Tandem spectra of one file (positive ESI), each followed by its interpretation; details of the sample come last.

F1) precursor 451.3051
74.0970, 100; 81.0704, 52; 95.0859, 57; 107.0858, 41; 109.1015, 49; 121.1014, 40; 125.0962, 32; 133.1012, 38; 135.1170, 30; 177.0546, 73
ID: By mass alone: 125.0962 C8H13O+, 109.1015 C8H13+, 107.0858 C8H11+, 95.0859 C7H11+, 81.0704 C6H9+. tR 8.7 min.

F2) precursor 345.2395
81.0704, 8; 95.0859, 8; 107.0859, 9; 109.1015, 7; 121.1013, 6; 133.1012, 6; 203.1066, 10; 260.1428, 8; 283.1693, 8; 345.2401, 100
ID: C20H34NaO3+; most likely C20H34O3 as [M+Na]+. No structure assigned. Another ion of the same compound would help confirm this. (p = 0.77). tR 8.6 min.
Assigned peaks: 81.0704 = C6H9+; 95.0859 = C7H11+; 107.0859 = C8H11+; 109.1015 = C8H13+; 345.2401 = C20H34NaO3+ (precursor)

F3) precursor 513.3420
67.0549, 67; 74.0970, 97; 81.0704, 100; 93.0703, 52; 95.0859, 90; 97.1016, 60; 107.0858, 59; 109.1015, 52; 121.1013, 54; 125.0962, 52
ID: By mass alone: 125.0962 C8H13O+, 109.1015 C8H13+, 107.0858 C8H11+, 97.1016 C7H13+, 95.0859 C7H11+, 93.0703 C7H9+, 81.0704 C6H9+. tR 8.8 min.

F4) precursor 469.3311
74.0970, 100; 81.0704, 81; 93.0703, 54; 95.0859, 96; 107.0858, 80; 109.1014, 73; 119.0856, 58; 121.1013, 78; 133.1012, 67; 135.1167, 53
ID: Composition C30H45O4+; not identified further. (p = 1.00). tR 8.7 min.
Assigned peaks: 81.0704 = C6H9+; 93.0703 = C7H9+; 95.0859 = C7H11+; 107.0858 = C8H11+; 109.1014 = C8H13+; 119.0856 = C9H11+

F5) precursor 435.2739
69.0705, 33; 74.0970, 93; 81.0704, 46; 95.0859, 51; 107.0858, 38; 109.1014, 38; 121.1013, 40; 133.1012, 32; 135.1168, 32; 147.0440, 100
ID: Best ion formula, uncertain: C25H39O6+. Another ion of the same compound would help confirm this. (p = 0.58). tR 8.5 min.
Assigned peaks: 69.0705 = C5H9+; 81.0704 = C6H9+; 95.0859 = C7H11+; 107.0858 = C8H11+; 109.1014 = C8H13+; 147.0440 = C9H7O2+

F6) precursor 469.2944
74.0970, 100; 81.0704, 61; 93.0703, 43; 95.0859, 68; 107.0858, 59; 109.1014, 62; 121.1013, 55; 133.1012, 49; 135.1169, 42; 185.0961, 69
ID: Best ion formula, uncertain: C29H41O5+. (p = 0.77). tR 8.6 min.
Assigned peaks: 81.0704 = C6H9+; 93.0703 = C7H9+; 95.0859 = C7H11+; 107.0858 = C8H11+; 109.1014 = C8H13+; 185.0961 = C13H13O+

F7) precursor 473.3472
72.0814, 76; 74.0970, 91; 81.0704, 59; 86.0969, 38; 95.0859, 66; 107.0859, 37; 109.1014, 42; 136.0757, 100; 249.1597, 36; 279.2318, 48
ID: By mass alone: 136.0757 C8H10NO+, 109.1014 C8H13+, 107.0859 C8H11+, 95.0859 C7H11+, 86.0969 C5H12N+, 81.0704 C6H9+. tR 8.7 min.

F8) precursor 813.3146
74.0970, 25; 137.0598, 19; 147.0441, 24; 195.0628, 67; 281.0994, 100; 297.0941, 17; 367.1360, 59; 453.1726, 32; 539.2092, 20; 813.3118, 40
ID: By mass alone: 137.0598 C8H9O2+, 74.0970 C4H12N+. tR 8.6 min.

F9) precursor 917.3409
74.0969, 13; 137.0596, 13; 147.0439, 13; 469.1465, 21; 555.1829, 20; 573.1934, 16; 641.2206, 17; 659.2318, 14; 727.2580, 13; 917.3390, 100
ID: By mass alone: 74.0969 C4H12N+. tR 8.6 min.

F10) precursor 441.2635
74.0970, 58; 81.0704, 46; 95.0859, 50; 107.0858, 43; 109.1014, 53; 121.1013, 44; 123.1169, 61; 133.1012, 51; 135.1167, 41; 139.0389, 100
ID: C27H37O5+; most likely C27H36O5 as [M+H]+. No structure assigned. (p = 0.82). tR 8.8 min.
Assigned peaks: 81.0704 = C6H9+; 95.0859 = C7H11+; 107.0858 = C8H11+; 109.1014 = C8H13+; 123.1169 = C9H15+; 139.0389 = C7H7O3+

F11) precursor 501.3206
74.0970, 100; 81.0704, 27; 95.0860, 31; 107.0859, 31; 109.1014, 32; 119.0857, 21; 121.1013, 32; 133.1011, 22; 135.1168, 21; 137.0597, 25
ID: Composition C30H45O6+; not identified further. (p = 0.97). tR 8.6 min.
Assigned peaks: 81.0704 = C6H9+; 95.0860 = C7H11+; 107.0859 = C8H11+; 109.1014 = C8H13+; 119.0857 = C9H11+; 137.0597 = C8H9O2+

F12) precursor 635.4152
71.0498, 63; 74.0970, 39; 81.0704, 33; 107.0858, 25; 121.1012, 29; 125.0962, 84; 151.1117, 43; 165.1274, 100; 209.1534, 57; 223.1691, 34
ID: C36H59O9+; most likely C36H58O9 as [M+H]+. No structure assigned. (p = 0.76). tR 8.7 min.
Assigned peaks: 71.0498 = C4H7O+; 81.0704 = C6H9+; 107.0858 = C8H11+; 125.0962 = C8H13O+; 151.1117 = C10H15O+; 165.1274 = C11H17O+; 209.1534 = C13H21O2+; 223.1691 = C14H23O2+

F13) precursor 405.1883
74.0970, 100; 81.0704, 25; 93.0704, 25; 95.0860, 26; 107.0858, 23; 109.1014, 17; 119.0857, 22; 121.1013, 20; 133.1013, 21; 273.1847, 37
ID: By mass alone: 119.0857 C9H11+, 109.1014 C8H13+, 107.0858 C8H11+, 95.0860 C7H11+, 93.0704 C7H9+, 81.0704 C6H9+. tR 8.8 min.

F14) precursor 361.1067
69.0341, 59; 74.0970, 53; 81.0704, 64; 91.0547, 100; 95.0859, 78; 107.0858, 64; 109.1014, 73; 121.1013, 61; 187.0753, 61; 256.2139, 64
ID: Best ion formula, uncertain: C22H17O5+. (p = 0.58). tR 8.6 min.
Assigned peaks: 69.0341 = C4H5O+; 81.0704 = C6H9+; 91.0547 = C7H7+; 187.0753 = C12H11O2+ (C10H6O3 lost)

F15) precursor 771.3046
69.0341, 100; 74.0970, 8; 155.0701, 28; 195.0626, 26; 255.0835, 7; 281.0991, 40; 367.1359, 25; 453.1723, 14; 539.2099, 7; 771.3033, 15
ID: By mass alone: 155.0701 C8H11O3+, 74.0970 C4H12N+. tR 8.7 min.

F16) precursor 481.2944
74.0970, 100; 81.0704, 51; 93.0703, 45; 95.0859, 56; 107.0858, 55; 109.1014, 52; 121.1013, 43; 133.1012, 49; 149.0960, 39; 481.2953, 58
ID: Best ion formula, uncertain: C30H41O5+. (p = 0.88). tR 8.6 min.
Assigned peaks: 81.0704 = C6H9+; 93.0703 = C7H9+; 95.0859 = C7H11+; 107.0858 = C8H11+; 109.1014 = C8H13+; 481.2953 = C30H41O5+ (precursor)

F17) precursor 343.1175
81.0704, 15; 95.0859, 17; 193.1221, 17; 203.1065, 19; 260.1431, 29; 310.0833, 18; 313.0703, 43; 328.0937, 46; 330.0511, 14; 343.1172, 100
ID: C19H19O6+; most likely C19H18O6 as [M+H]+. No structure assigned. (p = 0.87). tR 8.7 min.
Assigned peaks: 81.0704 = C6H9+; 95.0859 = C7H11+; 203.1065 = C13H15O2+ (C6H4O4 lost); 310.0833 = C18H14O5+•; 313.0703 = C17H13O6+ (C2H6 lost); 328.0937 = C18H16O6+•; 343.1172 = C19H19O6+ (precursor)

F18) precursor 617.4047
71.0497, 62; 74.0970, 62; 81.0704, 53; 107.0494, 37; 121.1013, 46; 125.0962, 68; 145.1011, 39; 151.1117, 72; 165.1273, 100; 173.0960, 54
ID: Best ion formula, uncertain: C36H57O8+. (p = 0.79). tR 8.6 min.
Assigned peaks: 71.0497 = C4H7O+; 81.0704 = C6H9+; 107.0494 = C7H7O+; 125.0962 = C8H13O+; 151.1117 = C10H15O+; 165.1273 = C11H17O+; 173.0960 = C12H13O+

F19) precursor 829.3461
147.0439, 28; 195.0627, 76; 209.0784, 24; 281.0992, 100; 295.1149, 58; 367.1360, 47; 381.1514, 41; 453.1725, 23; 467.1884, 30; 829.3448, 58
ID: Best ion formula, uncertain: C37H58NaO19+. (p = 0.59). tR 8.5 min.
Assigned peaks: 147.0439 = C9H7O2+; 195.0627 = C8H12NaO4+; 209.0784 = C9H14NaO4+; 281.0992 = C12H18NaO6+; 295.1149 = C13H20NaO6+; 367.1360 = C16H24NaO8+; 381.1514 = C17H26NaO8+; 453.1725 = C20H30NaO10+; 467.1884 = C21H32NaO10+; 829.3448 = C37H58NaO19+ (precursor)

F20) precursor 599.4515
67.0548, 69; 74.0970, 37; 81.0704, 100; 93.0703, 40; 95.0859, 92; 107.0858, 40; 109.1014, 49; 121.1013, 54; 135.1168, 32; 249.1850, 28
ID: By mass alone: 109.1014 C8H13+, 107.0858 C8H11+, 95.0859 C7H11+, 93.0703 C7H9+, 81.0704 C6H9+, 74.0970 C4H12N+. tR 8.5 min.

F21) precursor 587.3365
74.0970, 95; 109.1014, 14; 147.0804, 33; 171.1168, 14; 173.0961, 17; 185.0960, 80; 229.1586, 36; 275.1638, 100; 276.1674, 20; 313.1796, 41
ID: By mass alone: 109.1014 C8H13+. tR 8.7 min.

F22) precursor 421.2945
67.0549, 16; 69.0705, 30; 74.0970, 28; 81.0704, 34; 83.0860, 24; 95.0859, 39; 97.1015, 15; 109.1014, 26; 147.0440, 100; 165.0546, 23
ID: Tentatively O=C(C=Cc1ccc(O)cc1)OC(CCCCCCO)CCCCCCCCCO or a related isomer (C25H40O5, [M+H]+). (p = 0.51). tR 8.5 min.
Assigned peaks: 67.0549 = C5H7+; 69.0705 = C5H9+; 81.0704 = C6H9+; 83.0860 = C6H11+; 95.0859 = C7H11+; 97.1015 = C7H13+; 109.1014 = C8H13+; 147.0440 = C9H7O2+; 165.0546 = C9H9O3+
Chance of each structure for C25H40O5 [M+H]+: 0.32 O=C(C=Cc1ccc(O)cc1)OC(CCCCCCO)CCCCCCCCCO; 0.68 not listed

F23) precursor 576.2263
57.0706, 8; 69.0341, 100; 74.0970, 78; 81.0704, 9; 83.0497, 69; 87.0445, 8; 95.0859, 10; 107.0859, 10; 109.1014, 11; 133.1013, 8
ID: By mass alone: 109.1014 C8H13+, 107.0859 C8H11+, 95.0859 C7H11+, 87.0445 C4H7O2+, 83.0497 C5H7O+, 81.0704 C6H9+. tR 8.8 min.

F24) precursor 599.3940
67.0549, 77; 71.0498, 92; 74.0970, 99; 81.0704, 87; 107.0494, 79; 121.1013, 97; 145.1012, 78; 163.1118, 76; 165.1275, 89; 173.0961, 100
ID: Best ion formula, uncertain: C36H55O7+. Another ion of the same compound would help confirm this. (p = 0.76). tR 8.6 min.
Assigned peaks: 67.0549 = C5H7+; 71.0498 = C4H7O+; 81.0704 = C6H9+; 107.0494 = C7H7O+; 163.1118 = C11H15O+; 165.1275 = C11H17O+; 173.0961 = C12H13O+

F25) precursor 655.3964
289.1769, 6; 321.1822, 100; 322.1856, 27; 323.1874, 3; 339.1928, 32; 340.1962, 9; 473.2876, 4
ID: Best ion formula, uncertain: C40H56NaO6+. (p = 0.75). tR 8.5 min.
Assigned peaks: 289.1769 = C16H26NaO3+; 321.1822 = C20H26NaO2+; 339.1928 = C20H28NaO3+; 473.2876 = C26H42NaO6+ (C14H14 lost)

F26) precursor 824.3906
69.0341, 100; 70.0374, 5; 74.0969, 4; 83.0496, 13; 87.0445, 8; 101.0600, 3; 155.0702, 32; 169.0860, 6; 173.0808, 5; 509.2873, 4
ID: By mass alone: 169.0860 C9H13O3+, 155.0702 C8H11O3+, 87.0445 C4H7O2+, 83.0496 C5H7O+. tR 8.5 min.

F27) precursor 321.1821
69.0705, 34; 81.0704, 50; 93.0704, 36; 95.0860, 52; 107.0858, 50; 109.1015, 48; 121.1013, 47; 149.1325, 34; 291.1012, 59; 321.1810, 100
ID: Composition C20H26NaO2+; not identified further. Another ion of the same compound would help confirm this. (p = 0.94). tR 8.5 min.
Assigned peaks: 69.0705 = C5H9+; 81.0704 = C6H9+; 93.0704 = C7H9+; 95.0860 = C7H11+; 107.0858 = C8H11+; 109.1015 = C8H13+; 149.1325 = C11H17+ (C9H9NaO2 lost); 321.1810 = C20H26NaO2+ (precursor)

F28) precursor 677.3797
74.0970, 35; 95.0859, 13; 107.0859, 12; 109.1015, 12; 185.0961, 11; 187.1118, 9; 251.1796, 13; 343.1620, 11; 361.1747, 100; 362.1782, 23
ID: By mass alone: 109.1015 C8H13+, 107.0859 C8H11+, 95.0859 C7H11+. tR 8.5 min.

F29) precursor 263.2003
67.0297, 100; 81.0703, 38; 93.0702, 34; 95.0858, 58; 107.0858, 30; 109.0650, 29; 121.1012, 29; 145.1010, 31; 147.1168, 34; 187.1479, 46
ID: Composition C17H27O2+; not identified further. (p = 1.00). tR 8.5 min.
Assigned peaks: 81.0703 = C6H9+ (C11H18O2 lost); 93.0702 = C7H9+ (C10H18O2 lost); 95.0858 = C7H11+ (C10H16O2 lost); 107.0858 = C8H11+ (C9H16O2 lost); 109.0650 = C7H9O+ (C10H18O lost); 187.1479 = C14H19+ (C3H8O2 lost)

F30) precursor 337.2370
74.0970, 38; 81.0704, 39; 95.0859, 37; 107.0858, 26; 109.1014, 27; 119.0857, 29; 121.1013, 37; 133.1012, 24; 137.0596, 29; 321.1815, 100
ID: C20H33O4+; most likely C20H32O4 as [M+H]+. No structure assigned. (p = 0.96). tR 8.5 min.
Assigned peaks: 81.0704 = C6H9+; 95.0859 = C7H11+; 107.0858 = C8H11+; 109.1014 = C8H13+; 119.0857 = C9H11+; 137.0596 = C8H9O2+

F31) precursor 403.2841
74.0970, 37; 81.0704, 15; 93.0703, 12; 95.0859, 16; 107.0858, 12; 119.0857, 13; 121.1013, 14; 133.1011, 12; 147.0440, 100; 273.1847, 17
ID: C25H39O4+; most likely C25H38O4 as [M+H]+. No structure assigned. (p = 0.80). tR 8.7 min.
Assigned peaks: 81.0704 = C6H9+; 93.0703 = C7H9+; 95.0859 = C7H11+; 107.0858 = C8H11+; 119.0857 = C9H11+; 147.0440 = C9H7O2+; 273.1847 = C18H25O2+ (C7H14O2 lost)

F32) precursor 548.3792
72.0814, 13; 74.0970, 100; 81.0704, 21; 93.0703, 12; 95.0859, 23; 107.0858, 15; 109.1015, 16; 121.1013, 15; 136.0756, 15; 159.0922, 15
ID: C28H54NO9+; most likely C28H53NO9 as [M+H]+. No structure assigned. A better scan would help confirm this. (p = 0.87). tR 8.8 min.
Assigned peaks: 72.0814 = C4H10N+; 74.0970 = C4H12N+; 81.0704 = C6H9+; 93.0703 = C7H9+; 95.0859 = C7H11+; 107.0858 = C8H11+; 109.1015 = C8H13+; 136.0756 = C8H10NO+

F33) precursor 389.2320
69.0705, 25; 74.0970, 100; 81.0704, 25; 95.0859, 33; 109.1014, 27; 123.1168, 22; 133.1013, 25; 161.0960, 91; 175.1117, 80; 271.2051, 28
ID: C23H33O5+; most likely C23H32O5 as [M+H]+. No structure assigned. (p = 0.95). tR 8.6 min.
Assigned peaks: 69.0705 = C5H9+; 81.0704 = C6H9+; 95.0859 = C7H11+; 109.1014 = C8H13+; 123.1168 = C9H15+; 161.0960 = C11H13O+; 175.1117 = C12H15O+; 271.2051 = C19H27O+ (C4H6O4 lost)

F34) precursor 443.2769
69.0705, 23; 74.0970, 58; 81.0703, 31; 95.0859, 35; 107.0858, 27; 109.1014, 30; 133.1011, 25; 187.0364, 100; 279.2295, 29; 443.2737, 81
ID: By mass alone: 109.1014 C8H13+, 107.0858 C8H11+, 95.0859 C7H11+, 81.0703 C6H9+. tR 8.7 min.

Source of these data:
Source given for the study: environmental samples
Mass spectrometer: Q Exactive HF
Preparation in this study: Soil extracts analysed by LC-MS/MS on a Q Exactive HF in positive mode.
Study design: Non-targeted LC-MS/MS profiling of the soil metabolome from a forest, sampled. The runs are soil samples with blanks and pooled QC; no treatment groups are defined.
Material: forest soil
Method: positive mode LC-MS/MS, Q Exactive HF
Setting: forest
Project: Tuebingen Forest Soil Meta-Metabolome
Tags: Soil, Meta-Metabolome
Accession: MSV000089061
